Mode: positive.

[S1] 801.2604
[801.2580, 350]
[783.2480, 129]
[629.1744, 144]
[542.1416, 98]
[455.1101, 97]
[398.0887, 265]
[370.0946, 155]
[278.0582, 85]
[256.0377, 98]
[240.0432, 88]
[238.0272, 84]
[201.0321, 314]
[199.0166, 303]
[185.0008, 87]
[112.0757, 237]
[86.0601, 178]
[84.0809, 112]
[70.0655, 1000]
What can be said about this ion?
Losses from the precursor: H2O to 783.2480. By mass alone: 112.0757 C6H10NO+, 86.0601 C4H8NO+, 84.0809 C5H10N+, 70.0655 C4H8N+. Often a marker: 70.0655 (proline immonium); isomers are possible. Elutes at 7.8 min.

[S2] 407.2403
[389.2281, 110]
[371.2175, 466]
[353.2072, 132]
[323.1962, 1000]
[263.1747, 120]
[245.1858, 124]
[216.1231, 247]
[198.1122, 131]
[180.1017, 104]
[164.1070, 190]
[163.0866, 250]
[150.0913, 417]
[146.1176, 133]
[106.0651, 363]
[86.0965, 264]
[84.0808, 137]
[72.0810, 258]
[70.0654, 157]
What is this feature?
By mass alone: 164.1070 C10H14NO+, 150.0913 C9H12NO+, 146.1176 C7H16NO2+, 106.0651 C7H8N+, 86.0965 C5H12N+, 84.0808 C5H10N+, 72.0810 C4H10N+, 70.0654 C4H8N+. Often a marker: 86.0965 (leucine or isoleucine immonium), 70.0654 (proline immonium); isomers are possible. Formula candidates: C18H35N2O8+ (97% of fragment height). Elutes at 8.0 min.

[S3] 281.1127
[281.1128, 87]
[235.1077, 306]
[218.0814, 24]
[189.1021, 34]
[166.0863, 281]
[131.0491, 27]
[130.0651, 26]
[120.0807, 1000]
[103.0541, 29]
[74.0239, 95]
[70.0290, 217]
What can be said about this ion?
[M+H]+ of C13H16N2O5; best candidate, uncertain: beta-aspartyl-phenylalanine, NC(CC(=O)NC(Cc1ccccc1)C(=O)O)C(=O)O. Estimated probability 0.62. Elutes at 8.1 min.
Candidates for C13H16N2O5 [M+H]+, with the chance of each: beta-aspartyl-phenylalanine, NC(CC(=O)NC(Cc1ccccc1)C(=O)O)C(=O)O, p=0.62; Asp-Phe, NC(CC(=O)O)C(=O)NC(Cc1ccccc1)C(=O)O, p=0.05; something else, p=0.33
Peaks: m/z 70.0290 C3H4NO+; m/z 74.0239 C2H4NO2+; m/z 120.0807 C8H10N+; m/z 166.0863 C9H12NO2+; m/z 235.1077 C12H15N2O3+ (CH2O2 lost); m/z 281.1128 C13H17N2O5+ precursor

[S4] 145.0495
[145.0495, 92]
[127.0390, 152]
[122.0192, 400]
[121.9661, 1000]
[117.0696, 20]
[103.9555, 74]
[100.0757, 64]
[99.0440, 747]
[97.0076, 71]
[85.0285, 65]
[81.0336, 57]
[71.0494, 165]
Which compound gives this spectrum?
Ion formula C6H9O4+; adduct and structure open. Possibly formed in the source. Some main peaks are unassigned, so the spectrum may be mixed. Elutes at 8.6 min.

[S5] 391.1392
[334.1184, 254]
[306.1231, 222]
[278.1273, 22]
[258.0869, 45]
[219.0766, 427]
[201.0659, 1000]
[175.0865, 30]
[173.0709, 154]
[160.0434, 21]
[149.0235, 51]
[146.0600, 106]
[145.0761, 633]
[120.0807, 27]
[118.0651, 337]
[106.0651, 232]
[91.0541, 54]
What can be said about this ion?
Best ion formula, uncertain: C21H19N4O4+. Estimated probability 0.88. Elutes at 8.8 min.
Peaks: m/z 91.0541 C7H7+; m/z 106.0651 C7H8N+; m/z 118.0651 C8H8N+; m/z 145.0761 C9H9N2+; m/z 146.0600 C9H8NO+; m/z 149.0235 C8H5O3+; m/z 173.0709 C10H9N2O+; m/z 201.0659 C11H9N2O2+; m/z 219.0766 C11H11N2O3+; m/z 258.0869 C13H12N3O3+; m/z 306.1231 C18H16N3O2+ (C3H3NO2 lost); m/z 334.1184 C19H16N3O3+ (C2H3NO lost)

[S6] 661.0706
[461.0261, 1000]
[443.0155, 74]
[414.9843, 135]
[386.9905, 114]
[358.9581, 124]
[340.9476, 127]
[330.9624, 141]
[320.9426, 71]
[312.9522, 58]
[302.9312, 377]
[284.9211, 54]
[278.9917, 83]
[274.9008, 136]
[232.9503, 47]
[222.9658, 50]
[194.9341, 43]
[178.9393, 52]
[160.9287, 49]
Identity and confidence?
Likely inorganic or metal-containing ion. Estimated probability 0.80. Elutes at 8.9 min.

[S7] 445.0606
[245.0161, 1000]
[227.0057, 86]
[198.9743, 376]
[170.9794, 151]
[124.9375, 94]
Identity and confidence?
Unknown. Elutes at 8.9 min.

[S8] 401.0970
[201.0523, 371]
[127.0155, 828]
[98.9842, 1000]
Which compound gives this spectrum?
Best ion formula, uncertain: C10H27O12P2+. Estimated probability 0.81. Elutes at 8.9 min.
Candidates for C5H13O6P [2M+H]+, with the chance of each: 2,3-dihydroxypropyl ethyl hydrogen phosphate, CCOP(=O)(O)OCC(O)CO, p=0.30; 1,3-dihydroxypropan-2-yl ethyl hydrogen phosphate, CCOP(=O)(O)OC(CO)CO, p=0.19; something else, p=0.51
Peaks: m/z 98.9842 H4O4P+; m/z 127.0155 C2H8O4P+; m/z 201.0523 C5H14O6P+

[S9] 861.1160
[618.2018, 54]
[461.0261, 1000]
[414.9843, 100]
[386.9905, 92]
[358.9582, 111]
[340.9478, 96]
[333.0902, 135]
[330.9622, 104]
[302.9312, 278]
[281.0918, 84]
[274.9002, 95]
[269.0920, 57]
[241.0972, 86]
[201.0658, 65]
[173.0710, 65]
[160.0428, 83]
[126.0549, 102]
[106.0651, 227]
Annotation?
By mass alone: 126.0549 C6H8NO2+, 106.0651 C7H8N+. Elutes at 8.9 min.

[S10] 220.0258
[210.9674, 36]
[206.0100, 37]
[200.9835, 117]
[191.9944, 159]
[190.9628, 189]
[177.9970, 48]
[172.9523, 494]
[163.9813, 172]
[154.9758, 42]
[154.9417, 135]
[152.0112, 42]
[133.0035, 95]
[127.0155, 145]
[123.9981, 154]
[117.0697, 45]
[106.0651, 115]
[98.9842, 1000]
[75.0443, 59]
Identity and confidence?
Losses from the precursor: C2H4 to 191.9944. By mass alone: 75.0443 C3H7O2+. Elutes at 9.0 min.

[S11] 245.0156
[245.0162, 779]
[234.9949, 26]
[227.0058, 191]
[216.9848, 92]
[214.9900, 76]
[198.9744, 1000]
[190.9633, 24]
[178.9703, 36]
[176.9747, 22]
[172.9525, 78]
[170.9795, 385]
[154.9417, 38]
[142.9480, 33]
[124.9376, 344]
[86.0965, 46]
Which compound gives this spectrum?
Likely inorganic or metal-containing ion. Estimated probability 0.80. Elutes at 9.0 min.

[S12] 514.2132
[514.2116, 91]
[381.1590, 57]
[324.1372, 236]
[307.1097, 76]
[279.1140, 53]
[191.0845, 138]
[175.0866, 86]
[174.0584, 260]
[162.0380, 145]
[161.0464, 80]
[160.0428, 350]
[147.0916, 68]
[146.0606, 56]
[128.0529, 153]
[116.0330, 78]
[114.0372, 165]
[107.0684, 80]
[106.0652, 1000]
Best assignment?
Ion C25H32N5O5S+, likely [M+H]+ of C25H31N5O5S; structure open. Estimated probability 0.89. Elutes at 9.0 min.
Candidates for C25H31N5O5S [M+H]+, with the chance of each: CC1(C)SC(CNC(=O)C(NC(=O)CNC(=O)C(N)c2ccccc2)c2ccccc2)NC1C(=O)O (in silico), p=0.11; something else, p=0.89
Peaks: m/z 106.0652 C7H8N+; m/z 114.0372 C5H8NS+; m/z 128.0529 C6H10NS+; m/z 146.0606 C9H8NO+; m/z 147.0916 C9H11N2+; m/z 160.0428 C6H10NO2S+; m/z 162.0380 C9H8NS+; m/z 174.0584 C7H12NO2S+; m/z 175.0866 C10H11N2O+; m/z 191.0845 C7H15N2O2S+; m/z 381.1590 C17H25N4O4S+; m/z 514.2116 C25H32N5O5S+ precursor

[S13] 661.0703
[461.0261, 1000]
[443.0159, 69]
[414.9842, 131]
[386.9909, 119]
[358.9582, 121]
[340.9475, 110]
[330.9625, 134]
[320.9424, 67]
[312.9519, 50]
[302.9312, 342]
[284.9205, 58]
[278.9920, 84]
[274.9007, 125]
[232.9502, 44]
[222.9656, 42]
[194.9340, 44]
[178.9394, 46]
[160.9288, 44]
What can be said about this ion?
Likely inorganic or metal-containing ion. Estimated probability 0.80. Elutes at 9.0 min.

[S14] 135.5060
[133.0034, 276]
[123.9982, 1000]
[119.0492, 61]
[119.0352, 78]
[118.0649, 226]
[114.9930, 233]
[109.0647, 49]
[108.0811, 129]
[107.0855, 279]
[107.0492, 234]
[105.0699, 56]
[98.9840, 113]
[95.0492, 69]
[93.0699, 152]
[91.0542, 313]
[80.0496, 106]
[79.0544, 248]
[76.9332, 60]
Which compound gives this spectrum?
Unknown. Elutes at 9.0 min.

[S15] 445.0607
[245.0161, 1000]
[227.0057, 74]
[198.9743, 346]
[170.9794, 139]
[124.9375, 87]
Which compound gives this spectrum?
No confident match or formula. Elutes at 9.0 min.

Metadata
Sample origin: Penicillium
Mass spectrometer: Q Exactive
Preparation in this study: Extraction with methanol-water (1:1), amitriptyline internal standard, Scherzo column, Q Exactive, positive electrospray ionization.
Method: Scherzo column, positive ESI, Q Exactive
Extract: methanol-water (1:1)
Material: fungal Mycelia
Time: 1 month
Study: Tomato Endophyte Positive Mode
Keywords: Tomato, Endophyte
